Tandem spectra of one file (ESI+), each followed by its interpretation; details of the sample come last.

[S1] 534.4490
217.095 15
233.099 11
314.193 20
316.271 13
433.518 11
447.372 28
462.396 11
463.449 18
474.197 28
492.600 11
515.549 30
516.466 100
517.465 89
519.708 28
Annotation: Best ion formula, uncertain: C33H60NO4+. A better scan would help confirm this. Eluted at 44.8 min.

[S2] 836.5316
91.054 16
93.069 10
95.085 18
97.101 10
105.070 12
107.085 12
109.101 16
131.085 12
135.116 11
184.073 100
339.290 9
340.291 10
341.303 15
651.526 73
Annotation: Fragments with one fitting formula: 135.116 C10H15+, 131.085 C10H11+, 109.101 C8H13+, 107.085 C8H11+, 105.070 C8H9+, 97.101 C7H13+, 95.085 C7H11+, 93.069 C7H9+, 91.054 C7H7+. Eluted at 44.5 min.

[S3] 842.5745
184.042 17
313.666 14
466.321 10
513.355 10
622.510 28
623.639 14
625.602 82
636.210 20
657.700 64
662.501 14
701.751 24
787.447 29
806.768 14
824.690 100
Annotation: Best ion formula, uncertain: C50H76N5O6+. This ion alone may not settle the call. Some main peaks are unassigned, so the spectrum may be mixed. Eluted at 44.7 min.

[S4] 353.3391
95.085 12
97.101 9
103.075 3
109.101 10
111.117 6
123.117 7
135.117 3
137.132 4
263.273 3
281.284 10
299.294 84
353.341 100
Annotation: Best ion formula, uncertain: C23H45O2+. Eluted at 44.4 min.
Fragment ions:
353.341 = C23H45O2+ precursor
299.294 = C19H39O2+ loss of C4H6
281.284 = C19H37O+ loss of C4H8O
137.132 = C10H17+
123.117 = C9H15+
111.117 = C8H15+
109.101 = C8H13+
103.075 = C5H11O2+
97.101 = C7H13+
95.085 = C7H11+

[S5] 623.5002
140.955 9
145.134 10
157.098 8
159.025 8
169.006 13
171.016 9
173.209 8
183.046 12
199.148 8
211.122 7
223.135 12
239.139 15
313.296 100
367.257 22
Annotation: Best ion formula, uncertain: C41H67O4+. A better scan would help confirm this. Some main peaks are unassigned, so the spectrum may be mixed. Eluted at 44.6 min.

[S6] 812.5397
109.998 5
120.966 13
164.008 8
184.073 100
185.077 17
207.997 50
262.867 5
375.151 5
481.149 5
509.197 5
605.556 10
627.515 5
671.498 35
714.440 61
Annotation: A weak lead: PC 36:5;O2, C44H78NO10P, [M+H]+. A better scan would help confirm this. Eluted at 44.8 min.
Fragment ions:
671.498 = C38H72O7P+
627.515 = C37H71O7+
184.073 = C5H15NO4P+

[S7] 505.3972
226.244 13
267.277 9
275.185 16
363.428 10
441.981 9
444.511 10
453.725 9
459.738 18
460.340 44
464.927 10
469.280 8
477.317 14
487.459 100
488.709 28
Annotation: Best ion formula, uncertain: C30H53N2O4+. A better scan would help confirm this. Eluted at 44.7 min.

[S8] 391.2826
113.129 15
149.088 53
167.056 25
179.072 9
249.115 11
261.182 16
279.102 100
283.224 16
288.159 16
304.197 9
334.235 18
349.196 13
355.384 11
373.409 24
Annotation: Best ion formula, uncertain: C24H39O4+. A better scan would help confirm this. Some main peaks are unassigned, so the spectrum may be mixed. Eluted at 45.3 min.

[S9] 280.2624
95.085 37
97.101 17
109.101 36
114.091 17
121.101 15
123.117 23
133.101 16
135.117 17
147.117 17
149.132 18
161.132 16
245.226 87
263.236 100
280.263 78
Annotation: Likely formula C18H33NO ([M+H]+, ion C18H34NO+). Class: Fatty Acyls. Eluted at 45.2 min.
Fragment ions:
280.263 = C18H34NO+ precursor
263.236 = C18H31O+ loss of NH3
245.226 = C18H29+ loss of H2O + NH3
149.132 = C11H17+
147.117 = C11H15+
135.117 = C10H15+
133.101 = C10H13+
123.117 = C9H15+
121.101 = C9H13+
114.091 = C6H12NO+
109.101 = C8H13+
97.101 = C7H13+
95.085 = C7H11+

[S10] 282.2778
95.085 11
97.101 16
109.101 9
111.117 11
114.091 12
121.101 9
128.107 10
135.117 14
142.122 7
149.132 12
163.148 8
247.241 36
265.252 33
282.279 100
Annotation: A weak lead: FA 18:1 amide, C18H35NO, [M+H]+. Eluted at 44.5 min.
Fragment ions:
282.279 = C18H36NO+ precursor
265.252 = C18H33O+ loss of NH3
247.241 = C18H31+ loss of H2O + NH3
149.132 = C11H17+
142.122 = C8H16NO+
135.117 = C10H15+
128.107 = C7H14NO+
121.101 = C9H13+
114.091 = C6H12NO+
111.117 = C8H15+
109.101 = C8H13+
97.101 = C7H13+
95.085 = C7H11+

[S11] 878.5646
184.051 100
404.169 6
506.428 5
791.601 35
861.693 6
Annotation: A weak lead: PC 44:12, C52H80NO8P, [M+H]+. Eluted at 45.5 min.

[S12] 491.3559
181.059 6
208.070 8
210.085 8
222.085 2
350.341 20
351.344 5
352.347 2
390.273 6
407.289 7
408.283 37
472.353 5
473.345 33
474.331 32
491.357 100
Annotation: Precursor loses NH3 to 474.331, H2O to 473.345. Formula candidates: C25H48N4NaO4+ (91% of fragment height). Eluted at 45.5 min.

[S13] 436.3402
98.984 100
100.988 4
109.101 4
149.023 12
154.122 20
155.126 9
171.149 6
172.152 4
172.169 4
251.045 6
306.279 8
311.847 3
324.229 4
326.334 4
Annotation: Best ion formula, uncertain: C26H46NO4+. A better scan would help confirm this. Some main peaks are unassigned, so the spectrum may be mixed. Eluted at 44.8 min.

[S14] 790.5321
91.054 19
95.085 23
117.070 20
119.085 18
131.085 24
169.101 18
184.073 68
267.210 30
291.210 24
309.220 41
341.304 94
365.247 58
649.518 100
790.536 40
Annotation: Best ion formula, uncertain: C45H77NO8P+. Eluted at 44.4 min.
Fragment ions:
790.536 = C45H77NO8P+ precursor
649.518 = C43H69O4+
365.247 = C25H33O2+
341.304 = C21H41O3+
309.220 = C22H29O+
291.210 = C22H27+
267.210 = C20H27+
184.073 = C5H15NO4P+
169.101 = C13H13+
131.085 = C10H11+
119.085 = C9H11+
117.070 = C9H9+
95.085 = C7H11+
91.054 = C7H7+

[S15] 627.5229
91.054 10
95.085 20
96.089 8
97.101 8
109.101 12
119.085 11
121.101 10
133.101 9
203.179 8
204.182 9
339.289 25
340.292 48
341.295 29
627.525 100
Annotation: Fragments with one fitting formula: 133.101 C10H13+, 121.101 C9H13+, 119.085 C9H11+, 109.101 C8H13+, 97.101 C7H13+, 95.085 C7H11+, 91.054 C7H7+. Eluted at 45.0 min.

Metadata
Source: Mus musculus
Acquired on: LTQ Orbitrap Velos
Preparation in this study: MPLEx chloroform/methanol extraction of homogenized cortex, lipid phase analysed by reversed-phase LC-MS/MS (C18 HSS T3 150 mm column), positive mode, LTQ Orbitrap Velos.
Treatment: West Nile virus E218A mutant
Strain: C57BL/6J
Material: brain cortex
Extract: MPLEx chloroform/methanol, lipid phase
Method: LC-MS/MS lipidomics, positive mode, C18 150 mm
Time: 1 days
Title: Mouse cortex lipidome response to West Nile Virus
